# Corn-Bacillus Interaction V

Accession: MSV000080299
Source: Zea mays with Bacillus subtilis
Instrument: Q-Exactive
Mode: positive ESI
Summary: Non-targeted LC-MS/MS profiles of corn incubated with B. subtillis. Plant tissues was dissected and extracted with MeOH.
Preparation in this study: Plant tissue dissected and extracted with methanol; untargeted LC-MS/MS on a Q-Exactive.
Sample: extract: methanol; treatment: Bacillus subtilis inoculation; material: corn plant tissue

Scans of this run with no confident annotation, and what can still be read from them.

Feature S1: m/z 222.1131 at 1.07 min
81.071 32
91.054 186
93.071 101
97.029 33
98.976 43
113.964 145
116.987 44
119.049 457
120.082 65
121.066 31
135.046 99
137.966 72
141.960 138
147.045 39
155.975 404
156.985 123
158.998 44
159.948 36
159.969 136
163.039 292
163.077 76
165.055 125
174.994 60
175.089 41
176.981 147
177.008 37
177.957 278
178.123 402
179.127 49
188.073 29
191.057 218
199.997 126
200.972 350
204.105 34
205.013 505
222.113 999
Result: Composition C12H16NO3+; not identified further.

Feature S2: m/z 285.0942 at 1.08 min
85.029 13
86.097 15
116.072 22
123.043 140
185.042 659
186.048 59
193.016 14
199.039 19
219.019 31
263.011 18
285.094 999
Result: C11H18NaO7+; most likely C11H18O7 as [M+Na]+. No structure assigned. A better scan would help confirm this. Confidence 0.82.
Fragment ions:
  123.043 = C7H7O2+
  185.042 = C6H10NaO5+
  285.094 = precursor

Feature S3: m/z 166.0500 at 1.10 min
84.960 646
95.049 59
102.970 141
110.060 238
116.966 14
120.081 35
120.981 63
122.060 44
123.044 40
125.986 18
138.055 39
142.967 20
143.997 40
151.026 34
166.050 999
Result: Composition C8H8NO3+; not identified further. May be an in-source fragment.

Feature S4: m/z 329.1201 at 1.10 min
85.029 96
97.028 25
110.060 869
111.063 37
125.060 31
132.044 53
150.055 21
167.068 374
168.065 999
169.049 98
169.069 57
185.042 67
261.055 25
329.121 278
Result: Composition C13H22NaO8+; not identified further. A better scan would help confirm this. Much of the strong signal is not assigned to this ion.

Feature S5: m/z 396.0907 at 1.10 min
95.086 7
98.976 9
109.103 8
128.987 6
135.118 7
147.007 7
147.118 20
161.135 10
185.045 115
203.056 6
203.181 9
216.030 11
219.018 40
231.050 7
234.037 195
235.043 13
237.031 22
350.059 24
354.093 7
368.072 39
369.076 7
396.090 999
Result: Tentative composition C15H19NNaO10+. Confidence 0.73.
Fragment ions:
  185.045 = C8H9O5+
  216.030 = C11H6NO4+
  234.037 = C9H9NNaO5+
  350.059 = C14H15NaO9+•
  368.072 = C14H17NaO10+•
  396.090 = precursor
Structure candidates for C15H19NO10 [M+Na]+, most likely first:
  19% DIMBOA + O-Hex, COc1ccc2c(c1)OC(OC1OC(CO)C(O)C(O)C1O)C(=O)N2O
  4% COC(=O)CC(C=CC(=O)O)=C(C#N)OC1OC(CO)C(O)C(O)C1O
  77% none of these

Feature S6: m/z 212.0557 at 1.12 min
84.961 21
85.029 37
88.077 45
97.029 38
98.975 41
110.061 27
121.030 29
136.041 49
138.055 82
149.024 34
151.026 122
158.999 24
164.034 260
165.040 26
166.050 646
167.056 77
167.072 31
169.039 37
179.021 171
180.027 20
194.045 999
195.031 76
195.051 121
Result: Likely DIMBOA, COc1ccc2c(c1)OC(O)C(=O)N2O (C9H9NO5, [M+H]+). Confidence 0.78.
Fragment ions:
  138.055 = C7H8NO2+ (C2H2O3 lost)
  151.026 = C7H5NO3+•
  164.034 = C8H6NO3+ (CH4O2 lost)
  166.050 = C8H8NO3+ (CH2O2 lost)
  179.021 = C8H5NO4+•
  194.045 = C9H8NO4+ (H2O lost)
Structure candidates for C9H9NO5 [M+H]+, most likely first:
  78% DIMBOA, COc1ccc2c(c1)OC(O)C(=O)N2O
  22% none of these

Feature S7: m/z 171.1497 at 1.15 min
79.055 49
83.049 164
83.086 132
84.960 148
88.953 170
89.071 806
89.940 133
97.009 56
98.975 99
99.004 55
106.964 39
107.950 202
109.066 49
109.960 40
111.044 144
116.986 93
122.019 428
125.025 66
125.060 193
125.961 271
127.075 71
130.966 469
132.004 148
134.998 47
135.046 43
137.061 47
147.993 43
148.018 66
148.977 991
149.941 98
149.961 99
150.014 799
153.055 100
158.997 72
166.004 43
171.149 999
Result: Tentative composition C9H19N2O+. A better scan would help confirm this. Much of the strong signal is not assigned to this ion.

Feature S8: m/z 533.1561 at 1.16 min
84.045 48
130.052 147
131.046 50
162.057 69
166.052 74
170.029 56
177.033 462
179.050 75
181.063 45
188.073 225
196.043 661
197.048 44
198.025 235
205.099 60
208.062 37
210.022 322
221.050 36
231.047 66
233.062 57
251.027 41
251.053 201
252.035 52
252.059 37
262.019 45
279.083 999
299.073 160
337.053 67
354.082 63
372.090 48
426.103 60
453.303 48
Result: C20H29N4O11S+; most likely C20H28N4O11S as [M+H]+. No structure assigned. A better scan would help confirm this. Confidence 0.74.
Fragment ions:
  84.045 = C4H6NO+
  170.029 = C3H8NO7+
  179.050 = C13H7O+
  188.073 = C8H14NO2S+
  196.043 = C9H10NO2S+
  198.025 = C4H8NO8+
  210.022 = C9H8NO3S+
  233.062 = C4H13N2O9+
  251.053 = C16H11OS+
  252.035 = C7H10NO9+
  262.019 = C8H8NO9+
  372.090 = C19H18NO5S+
  426.103 = C18H20NO11+
